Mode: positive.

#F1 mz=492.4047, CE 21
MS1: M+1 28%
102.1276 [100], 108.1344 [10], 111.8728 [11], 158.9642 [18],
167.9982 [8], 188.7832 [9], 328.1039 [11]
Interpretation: Tentative composition C30H54NO4+. Confidence 0.51. It comes off at 29.7 min.
Fragment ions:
- 102.1276 C6H16N+

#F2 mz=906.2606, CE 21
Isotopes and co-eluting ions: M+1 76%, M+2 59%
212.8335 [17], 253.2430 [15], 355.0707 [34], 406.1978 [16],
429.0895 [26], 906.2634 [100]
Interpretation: Reads as siloxane background ion. This scan alone may not settle the call. Confidence 0.93. It comes off at 29.8 min.

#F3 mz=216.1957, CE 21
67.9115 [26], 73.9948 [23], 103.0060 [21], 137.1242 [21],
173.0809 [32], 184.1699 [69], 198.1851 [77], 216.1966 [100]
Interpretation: Ion C12H26NO2+, likely [M+H]+ of C12H25NO2; structure open. Confidence 0.82. It comes off at 29.8 min.
Fragment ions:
- 184.1699 C11H22NO+ (loss of CH4O)
- 198.1851 C12H24NO+ (loss of H2O)
- 216.1966 C12H26NO2+ precursor

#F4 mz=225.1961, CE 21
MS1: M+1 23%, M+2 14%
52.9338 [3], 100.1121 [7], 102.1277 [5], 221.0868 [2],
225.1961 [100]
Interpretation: Ion C13H25N2O+, likely [M+H]+ of C13H24N2O; structure open. Confidence 0.71. It comes off at 29.8 min.
Fragment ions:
- 100.1121 C6H14N+ (loss of C7H11NO)
- 102.1277 C6H16N+ (loss of C7H9NO)
- 225.1961 C13H25N2O+ precursor
Ranked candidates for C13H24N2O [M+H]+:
- Dicyclohexylurea, O=C(NC1CCCCC1)NC1CCCCC1, p=0.36
- something else, p=0.64

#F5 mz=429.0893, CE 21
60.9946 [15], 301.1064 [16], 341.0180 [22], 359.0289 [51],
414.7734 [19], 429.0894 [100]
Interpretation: Reads as siloxane background ion. This scan alone may not settle the call. Confidence 0.93. The spectrum may be mixed. It comes off at 29.8 min.

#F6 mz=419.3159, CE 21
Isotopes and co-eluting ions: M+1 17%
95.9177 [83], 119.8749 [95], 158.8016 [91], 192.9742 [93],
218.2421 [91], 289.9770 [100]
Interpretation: Tentative composition C26H43O4+. This scan alone may not settle the call. Some main peaks are unassigned, so the spectrum may be mixed. It comes off at 29.8 min.

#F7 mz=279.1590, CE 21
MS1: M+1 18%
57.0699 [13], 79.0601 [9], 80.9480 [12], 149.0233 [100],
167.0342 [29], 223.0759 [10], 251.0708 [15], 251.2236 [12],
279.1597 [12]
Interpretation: [M+H]+ of C16H22O4; best candidate, uncertain: MEHP, CCCCC(CC)COC(=O)c1ccccc1C(=O)O. Confidence 0.64. It comes off at 29.8 min.
Fragment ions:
- 57.0699 C4H9+
- 149.0233 C8H5O3+ (loss of C8H18O)
- 167.0342 C8H7O4+ (loss of C8H16)
- 279.1597 C16H23O4+ precursor
Ranked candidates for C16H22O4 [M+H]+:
- MEHP, CCCCC(CC)COC(=O)c1ccccc1C(=O)O, p=0.64
- Octyl hydrogen phthalate, CCCCCCCCOC(=O)c1ccccc1C(=O)O, p=0.04
- something else, p=0.32

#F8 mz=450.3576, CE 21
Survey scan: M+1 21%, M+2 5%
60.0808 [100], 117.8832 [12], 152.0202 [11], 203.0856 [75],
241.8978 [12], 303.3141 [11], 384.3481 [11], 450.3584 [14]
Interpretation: Tentative composition C27H48NO4+. This scan alone may not settle the call. It comes off at 29.8 min.

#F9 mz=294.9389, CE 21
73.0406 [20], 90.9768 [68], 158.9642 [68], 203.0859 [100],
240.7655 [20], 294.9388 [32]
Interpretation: Likely salt cluster ion: C4O4F6Na3+. Confidence 0.94. It comes off at 29.8 min.

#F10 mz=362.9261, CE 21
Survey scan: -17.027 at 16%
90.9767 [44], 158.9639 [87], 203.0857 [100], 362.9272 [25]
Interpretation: Likely salt cluster ion: C5H5O10Na6+. Confidence 0.86. It comes off at 29.8 min.

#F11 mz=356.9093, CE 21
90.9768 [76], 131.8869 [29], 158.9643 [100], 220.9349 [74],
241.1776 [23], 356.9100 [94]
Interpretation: Reads as inorganic or metal-containing ion. Confidence 0.65. It comes off at 29.8 min.

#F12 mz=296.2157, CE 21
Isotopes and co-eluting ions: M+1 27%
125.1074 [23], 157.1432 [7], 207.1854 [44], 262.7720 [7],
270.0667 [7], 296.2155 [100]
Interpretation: Formula candidates: C16H30N3S+ (59% of fragment height). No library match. It comes off at 29.8 min.

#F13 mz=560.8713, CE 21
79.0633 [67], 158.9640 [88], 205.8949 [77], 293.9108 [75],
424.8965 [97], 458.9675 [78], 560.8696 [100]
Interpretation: Reads as inorganic or metal-containing ion. Confidence 0.65. It comes off at 29.8 min.

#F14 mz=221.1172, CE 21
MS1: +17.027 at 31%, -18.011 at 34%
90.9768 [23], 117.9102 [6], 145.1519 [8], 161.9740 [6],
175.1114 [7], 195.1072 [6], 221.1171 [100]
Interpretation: Tentative composition C13H17O3+. This scan alone may not settle the call. It comes off at 29.8 min.

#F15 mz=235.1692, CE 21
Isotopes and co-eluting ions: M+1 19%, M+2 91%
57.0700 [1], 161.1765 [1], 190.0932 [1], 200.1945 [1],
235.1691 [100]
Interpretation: The ion is C15H23O2+. This scan alone may not settle the call. It comes off at 29.8 min.

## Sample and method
Sample origin: Homo sapiens; human cytomegalovirus
MS platform: Thermo Orbitrap Exploris 240
Treatment: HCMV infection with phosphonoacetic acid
Dose: 100 ug/mL
Method: positive mode, reversed phase C18
Time: 72 hours post infection
Strain: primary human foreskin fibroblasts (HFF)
Material: cultured primary fibroblast cells
Title: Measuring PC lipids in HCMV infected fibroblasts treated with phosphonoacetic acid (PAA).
